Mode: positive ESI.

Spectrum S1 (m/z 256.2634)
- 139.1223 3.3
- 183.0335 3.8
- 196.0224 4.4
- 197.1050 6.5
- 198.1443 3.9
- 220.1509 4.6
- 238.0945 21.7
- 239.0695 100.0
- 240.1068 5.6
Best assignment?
Tentative composition C16H34NO+. Much of the strong signal is not assigned to this ion. Elutes at 5.3 min.

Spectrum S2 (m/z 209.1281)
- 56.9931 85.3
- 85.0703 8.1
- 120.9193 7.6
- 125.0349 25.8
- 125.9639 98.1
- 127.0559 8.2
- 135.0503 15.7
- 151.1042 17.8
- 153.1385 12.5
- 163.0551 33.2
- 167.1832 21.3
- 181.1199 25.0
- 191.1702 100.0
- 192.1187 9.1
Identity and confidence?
Fragments with one fitting formula: 153.1385 C9H17N2+, 125.0349 C5H5N2O2+. No formula scored well. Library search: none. Elutes at 7.3 min.

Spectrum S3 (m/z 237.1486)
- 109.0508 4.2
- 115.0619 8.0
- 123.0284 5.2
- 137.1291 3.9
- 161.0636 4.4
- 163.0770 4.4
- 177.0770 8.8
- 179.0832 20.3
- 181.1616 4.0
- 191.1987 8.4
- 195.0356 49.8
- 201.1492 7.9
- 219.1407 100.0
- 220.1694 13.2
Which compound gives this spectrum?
Tentative composition C14H21O3+. A better scan would help confirm this. Elutes at 5.7 min.

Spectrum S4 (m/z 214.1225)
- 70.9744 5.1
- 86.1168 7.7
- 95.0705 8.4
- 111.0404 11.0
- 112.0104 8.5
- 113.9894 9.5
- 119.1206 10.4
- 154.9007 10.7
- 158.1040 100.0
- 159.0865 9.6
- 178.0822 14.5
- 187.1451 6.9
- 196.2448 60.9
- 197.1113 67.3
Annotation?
Composition C14H16NO+; not identified further. A better scan would help confirm this. Much of the strong signal is not assigned to this ion. Elutes at 9.0 min.

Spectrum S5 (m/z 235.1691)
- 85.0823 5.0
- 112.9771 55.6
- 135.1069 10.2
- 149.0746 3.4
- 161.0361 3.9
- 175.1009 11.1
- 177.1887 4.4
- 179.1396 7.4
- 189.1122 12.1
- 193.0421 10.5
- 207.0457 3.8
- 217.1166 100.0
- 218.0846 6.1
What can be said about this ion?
Composition C15H23O2+; not identified further. A better scan would help confirm this. Much of the strong signal is not assigned to this ion. Elutes at 6.3 min.

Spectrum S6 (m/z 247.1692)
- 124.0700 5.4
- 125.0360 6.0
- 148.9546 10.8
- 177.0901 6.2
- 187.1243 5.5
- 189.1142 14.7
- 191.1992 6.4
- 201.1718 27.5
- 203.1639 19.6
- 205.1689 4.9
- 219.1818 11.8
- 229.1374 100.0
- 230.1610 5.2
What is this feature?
Composition C16H23O2+; not identified further. A better scan would help confirm this. Much of the strong signal is not assigned to this ion. Elutes at 8.0 min.

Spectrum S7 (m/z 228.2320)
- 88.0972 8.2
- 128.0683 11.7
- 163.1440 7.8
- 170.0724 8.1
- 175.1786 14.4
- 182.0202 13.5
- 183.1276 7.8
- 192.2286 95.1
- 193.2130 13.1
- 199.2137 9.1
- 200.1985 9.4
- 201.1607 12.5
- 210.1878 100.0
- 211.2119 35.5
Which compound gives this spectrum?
Tentative composition C14H30NO+. Much of the strong signal is not assigned to this ion. Elutes at 8.8 min.

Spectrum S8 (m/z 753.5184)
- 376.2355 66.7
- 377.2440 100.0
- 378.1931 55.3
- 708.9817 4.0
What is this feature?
Formula candidates: C48H69N2O5+, score 0.17. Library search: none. Elutes at 8.3 min.

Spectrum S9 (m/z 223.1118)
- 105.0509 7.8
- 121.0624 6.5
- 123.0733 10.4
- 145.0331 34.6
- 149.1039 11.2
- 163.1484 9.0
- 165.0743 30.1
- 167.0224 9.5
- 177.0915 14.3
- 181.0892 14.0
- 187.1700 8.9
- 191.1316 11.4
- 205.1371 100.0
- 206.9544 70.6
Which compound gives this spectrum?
Composition C16H15O+; not identified further. A better scan would help confirm this. Much of the strong signal is not assigned to this ion. Elutes at 9.3 min.

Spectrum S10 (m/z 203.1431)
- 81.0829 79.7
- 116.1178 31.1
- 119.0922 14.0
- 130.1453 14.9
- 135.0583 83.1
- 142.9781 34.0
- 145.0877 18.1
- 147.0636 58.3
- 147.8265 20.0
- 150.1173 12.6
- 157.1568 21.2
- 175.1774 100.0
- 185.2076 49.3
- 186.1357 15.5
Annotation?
Composition C14H19O+; not identified further. A better scan would help confirm this. Much of the strong signal is not assigned to this ion. Elutes at 9.2 min.

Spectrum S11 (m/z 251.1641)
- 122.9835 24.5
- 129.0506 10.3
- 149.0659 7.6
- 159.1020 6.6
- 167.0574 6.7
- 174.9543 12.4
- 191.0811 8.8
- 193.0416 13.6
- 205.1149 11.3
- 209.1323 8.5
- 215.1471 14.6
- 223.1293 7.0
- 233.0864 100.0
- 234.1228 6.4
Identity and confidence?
Composition C15H23O3+; not identified further. A better scan would help confirm this. Much of the strong signal is not assigned to this ion. Elutes at 5.8 min.

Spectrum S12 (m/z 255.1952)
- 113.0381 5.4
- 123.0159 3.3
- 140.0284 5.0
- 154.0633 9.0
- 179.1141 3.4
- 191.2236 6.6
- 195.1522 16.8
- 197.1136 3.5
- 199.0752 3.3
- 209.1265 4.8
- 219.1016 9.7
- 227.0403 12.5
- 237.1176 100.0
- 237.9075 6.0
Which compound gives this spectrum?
Composition C15H27O3+; not identified further. A better scan would help confirm this. Much of the strong signal is not assigned to this ion. Elutes at 7.0 min.

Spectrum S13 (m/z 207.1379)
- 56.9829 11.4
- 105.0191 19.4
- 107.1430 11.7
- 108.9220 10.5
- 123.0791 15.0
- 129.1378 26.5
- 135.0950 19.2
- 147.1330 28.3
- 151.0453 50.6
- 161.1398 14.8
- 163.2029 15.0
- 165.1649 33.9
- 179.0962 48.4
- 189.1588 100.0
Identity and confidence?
Composition C13H19O2+; not identified further. A better scan would help confirm this. Much of the strong signal is not assigned to this ion. Elutes at 8.6 min.

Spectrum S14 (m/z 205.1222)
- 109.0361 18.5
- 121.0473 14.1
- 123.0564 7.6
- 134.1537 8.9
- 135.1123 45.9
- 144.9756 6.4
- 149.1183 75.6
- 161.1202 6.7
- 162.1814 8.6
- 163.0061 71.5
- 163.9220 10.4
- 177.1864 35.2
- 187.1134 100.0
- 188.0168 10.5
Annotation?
Composition C13H17O2+; not identified further. A better scan would help confirm this. Much of the strong signal is not assigned to this ion. Elutes at 8.9 min.

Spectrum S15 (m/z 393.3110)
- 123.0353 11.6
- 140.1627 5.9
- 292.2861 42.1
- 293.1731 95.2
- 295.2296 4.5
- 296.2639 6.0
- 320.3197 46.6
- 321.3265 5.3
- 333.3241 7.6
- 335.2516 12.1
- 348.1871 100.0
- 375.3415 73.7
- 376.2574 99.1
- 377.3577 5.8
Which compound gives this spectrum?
Tentative composition C23H41N2O3+. A better scan would help confirm this. Much of the strong signal is not assigned to this ion. Elutes at 6.1 min.

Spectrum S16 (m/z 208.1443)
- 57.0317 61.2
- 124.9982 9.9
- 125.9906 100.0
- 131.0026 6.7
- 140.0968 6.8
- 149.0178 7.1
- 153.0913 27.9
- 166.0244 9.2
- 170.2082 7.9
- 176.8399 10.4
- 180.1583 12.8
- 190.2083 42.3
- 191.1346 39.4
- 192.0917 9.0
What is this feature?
Tentative composition C11H18N3O+. A better scan would help confirm this. Much of the strong signal is not assigned to this ion. Elutes at 7.4 min.

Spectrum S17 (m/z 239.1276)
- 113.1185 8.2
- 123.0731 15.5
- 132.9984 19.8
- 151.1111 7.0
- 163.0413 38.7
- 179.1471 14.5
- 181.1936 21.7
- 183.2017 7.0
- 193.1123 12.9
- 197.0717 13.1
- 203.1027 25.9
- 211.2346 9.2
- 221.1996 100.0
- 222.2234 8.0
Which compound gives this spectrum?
Composition C13H19O4+; not identified further. A better scan would help confirm this. Much of the strong signal is not assigned to this ion. Elutes at 5.8 min.

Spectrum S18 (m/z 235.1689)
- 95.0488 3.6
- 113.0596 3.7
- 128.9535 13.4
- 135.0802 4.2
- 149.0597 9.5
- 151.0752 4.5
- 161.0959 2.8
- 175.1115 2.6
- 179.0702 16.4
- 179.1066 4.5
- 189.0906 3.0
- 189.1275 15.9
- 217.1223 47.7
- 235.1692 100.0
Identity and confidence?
Ion C15H23O2+, likely [M+H]+ of C15H22O2; structure open. Elutes at 8.3 min.

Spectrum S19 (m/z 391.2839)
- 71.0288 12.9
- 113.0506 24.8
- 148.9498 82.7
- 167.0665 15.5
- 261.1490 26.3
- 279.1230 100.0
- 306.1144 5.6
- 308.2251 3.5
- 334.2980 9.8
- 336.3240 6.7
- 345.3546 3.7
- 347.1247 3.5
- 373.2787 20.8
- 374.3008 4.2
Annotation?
Tentative composition C24H39O4+. Much of the strong signal is not assigned to this ion. Elutes at 8.9 min.

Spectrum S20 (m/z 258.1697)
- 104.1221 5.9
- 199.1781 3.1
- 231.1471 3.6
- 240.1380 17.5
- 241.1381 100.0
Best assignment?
Composition C13H24NO4+; not identified further. A better scan would help confirm this. Much of the strong signal is not assigned to this ion. Elutes at 5.5 min.

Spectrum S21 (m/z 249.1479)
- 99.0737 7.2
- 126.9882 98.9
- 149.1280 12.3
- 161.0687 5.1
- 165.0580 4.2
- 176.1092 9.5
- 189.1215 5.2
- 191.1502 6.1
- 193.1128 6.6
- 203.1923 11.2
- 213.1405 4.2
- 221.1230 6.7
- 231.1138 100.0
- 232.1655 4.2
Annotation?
Composition C15H21O3+; not identified further. A better scan would help confirm this. Much of the strong signal is not assigned to this ion. Elutes at 7.6 min.

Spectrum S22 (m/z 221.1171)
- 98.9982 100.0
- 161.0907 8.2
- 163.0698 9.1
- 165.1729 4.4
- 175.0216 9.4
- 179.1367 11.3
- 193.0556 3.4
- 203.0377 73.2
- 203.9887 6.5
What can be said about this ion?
Composition C13H17O3+; not identified further. A better scan would help confirm this. Much of the strong signal is not assigned to this ion. Elutes at 5.6 min.

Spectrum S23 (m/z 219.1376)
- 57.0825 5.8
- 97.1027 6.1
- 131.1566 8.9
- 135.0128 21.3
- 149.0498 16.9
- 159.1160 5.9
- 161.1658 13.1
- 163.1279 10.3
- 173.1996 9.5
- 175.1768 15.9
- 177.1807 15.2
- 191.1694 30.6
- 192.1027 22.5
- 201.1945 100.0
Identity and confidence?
Composition C14H19O2+; not identified further. A better scan would help confirm this. Much of the strong signal is not assigned to this ion. Elutes at 7.2 min.

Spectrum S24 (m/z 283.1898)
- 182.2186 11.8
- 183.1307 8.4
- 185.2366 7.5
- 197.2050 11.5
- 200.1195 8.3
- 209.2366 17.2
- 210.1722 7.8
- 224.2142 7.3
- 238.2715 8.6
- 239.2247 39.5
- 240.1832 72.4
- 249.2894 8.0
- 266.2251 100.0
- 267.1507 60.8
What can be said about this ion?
Tentative composition C16H27O4+. This ion alone may not settle the call. Much of the strong signal is not assigned to this ion. Elutes at 6.5 min.

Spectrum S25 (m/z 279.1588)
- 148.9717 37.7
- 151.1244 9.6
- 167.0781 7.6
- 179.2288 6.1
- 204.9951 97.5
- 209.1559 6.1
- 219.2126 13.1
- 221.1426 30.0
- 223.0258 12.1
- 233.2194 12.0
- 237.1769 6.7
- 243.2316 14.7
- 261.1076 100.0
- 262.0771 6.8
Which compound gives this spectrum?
Composition C16H23O4+; not identified further. A better scan would help confirm this. Much of the strong signal is not assigned to this ion. Elutes at 8.1 min.

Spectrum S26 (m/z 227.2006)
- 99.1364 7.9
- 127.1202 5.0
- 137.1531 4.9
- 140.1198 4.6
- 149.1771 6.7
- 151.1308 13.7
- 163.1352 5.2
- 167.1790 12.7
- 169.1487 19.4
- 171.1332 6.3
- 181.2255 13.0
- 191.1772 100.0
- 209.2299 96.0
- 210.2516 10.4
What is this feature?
Tentative composition C14H27O2+. A better scan would help confirm this. Much of the strong signal is not assigned to this ion. Elutes at 9.1 min.

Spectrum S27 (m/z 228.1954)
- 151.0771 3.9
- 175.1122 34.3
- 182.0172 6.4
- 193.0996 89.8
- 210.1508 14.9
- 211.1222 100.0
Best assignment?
Tentative composition C13H26NO2+. A better scan would help confirm this. Much of the strong signal is not assigned to this ion. Elutes at 7.0 min.

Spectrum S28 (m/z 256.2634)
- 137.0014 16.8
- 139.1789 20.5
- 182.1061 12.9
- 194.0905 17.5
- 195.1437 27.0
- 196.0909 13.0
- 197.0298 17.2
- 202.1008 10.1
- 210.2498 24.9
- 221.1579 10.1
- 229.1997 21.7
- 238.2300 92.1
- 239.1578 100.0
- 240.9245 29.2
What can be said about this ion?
Tentative composition C16H34NO+. A better scan would help confirm this. Elutes at 6.3 min.

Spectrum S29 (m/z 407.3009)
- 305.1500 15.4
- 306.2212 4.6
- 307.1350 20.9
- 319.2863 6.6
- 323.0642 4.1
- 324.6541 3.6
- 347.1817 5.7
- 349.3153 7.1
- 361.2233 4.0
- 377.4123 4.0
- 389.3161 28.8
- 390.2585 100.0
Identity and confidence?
Tentative composition C22H39N4O3+. A better scan would help confirm this. Much of the strong signal is not assigned to this ion. Elutes at 9.3 min.

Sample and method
Organism: Homo sapiens
Acquired on: LTQ Orbitrap Velos
Preparation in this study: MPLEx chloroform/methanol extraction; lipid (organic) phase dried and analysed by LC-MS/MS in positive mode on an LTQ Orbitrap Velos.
Run details: time: 0 hours; method: lipidomics, positive mode; treatment: MERS-CoV expressing RFP infection; material: Calu-3 2B4 cells
Study: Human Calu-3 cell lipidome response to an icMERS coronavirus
